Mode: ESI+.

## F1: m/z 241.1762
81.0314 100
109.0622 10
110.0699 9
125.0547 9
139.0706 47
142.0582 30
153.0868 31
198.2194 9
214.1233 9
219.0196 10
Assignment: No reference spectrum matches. No confident formula. Elutes at 364 s.

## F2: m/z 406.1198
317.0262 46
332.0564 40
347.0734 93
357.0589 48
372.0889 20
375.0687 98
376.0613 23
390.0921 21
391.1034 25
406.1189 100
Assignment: Likely formula C20H20O9 ([M+H]+, ion C20H21O9+). What was isolated is the M+1 isotope of that ion. Elutes at 358 s.

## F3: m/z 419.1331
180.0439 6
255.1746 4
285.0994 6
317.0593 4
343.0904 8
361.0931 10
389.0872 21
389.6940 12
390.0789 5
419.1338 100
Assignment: Composition C21H23O9+; not identified further. A better scan would help confirm this. Elutes at 380 s.

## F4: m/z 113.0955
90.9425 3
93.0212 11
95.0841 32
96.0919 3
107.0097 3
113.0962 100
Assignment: Likely formula C7H12O ([M+H]+, ion C7H13O+). A better scan would help confirm this. Elutes at 364 s.
Structure candidates for C7H12O [M+H]+, most likely first: 19% 2-methylcyclohexanone, CC1CCCCC1=O; 4% 5-Methyl-5-hexen-2-one, C=C(C)CCC(C)=O; 77% not listed
Annotated peaks: 95.0841 C7H11+ (H2O lost); 113.0962 C7H13O+ (precursor)

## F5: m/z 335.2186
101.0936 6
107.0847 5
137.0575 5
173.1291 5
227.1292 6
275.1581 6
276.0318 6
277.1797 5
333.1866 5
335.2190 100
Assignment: Ion formula probably C18H32NaO4+. A better scan would help confirm this. Elutes at 382 s.

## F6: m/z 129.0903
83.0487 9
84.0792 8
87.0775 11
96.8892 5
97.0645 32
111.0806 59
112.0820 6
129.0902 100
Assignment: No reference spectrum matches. No confident formula. Neutral losses: H2O to 111.0806, CH4O to 97.0645, C2H6O to 83.0487. Elutes at 370 s.

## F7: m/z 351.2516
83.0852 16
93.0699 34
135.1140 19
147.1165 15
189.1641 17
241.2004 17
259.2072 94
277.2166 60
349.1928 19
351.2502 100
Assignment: Composition C21H35O4+; not identified further. Elutes at 370 s.

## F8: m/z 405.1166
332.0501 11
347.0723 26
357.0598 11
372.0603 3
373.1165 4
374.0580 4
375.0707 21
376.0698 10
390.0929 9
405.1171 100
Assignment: Likely formula C20H20O9 ([M+H]+, ion C20H21O9+). Likely class: Flavonoids. Elutes at 358 s.
Structure candidates for C20H20O9 [M+H]+, most likely first: 15% 5,3'-dihydroxy-3,6,7,8,4'-pentamethoxyflavone, COc1ccc(-c2oc3c(OC)c(OC)c(OC)c(O)c3c(=O)c2OC)cc1O; 10% 5,4'-Dihydroxy-3,6,7,8,3'-pentamethoxyflavone, COc1cc(-c2oc3c(OC)c(OC)c(OC)c(O)c3c(=O)c2OC)ccc1O; 5% COc1ccc(-c2oc3c(OC)c(OC)c(O)c(O)c3c(=O)c2OC)cc1OC; 4% COc1cc(-c2oc3c(OC)c(OC)c(O)c(OC)c3c(=O)c2OC)ccc1O; 66% not listed
Annotated peaks: 347.0723 C17H15O8+ (C3H6O lost); 357.0598 C18H13O8+ (C2H8O lost); 375.0707 C18H15O9+ (C2H6 lost); 405.1171 C20H21O9+ (precursor)

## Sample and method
Source: Citrus sinensis
MS platform: maXis 4G
Material: leaf
Extract: ethanol (100%)
Study: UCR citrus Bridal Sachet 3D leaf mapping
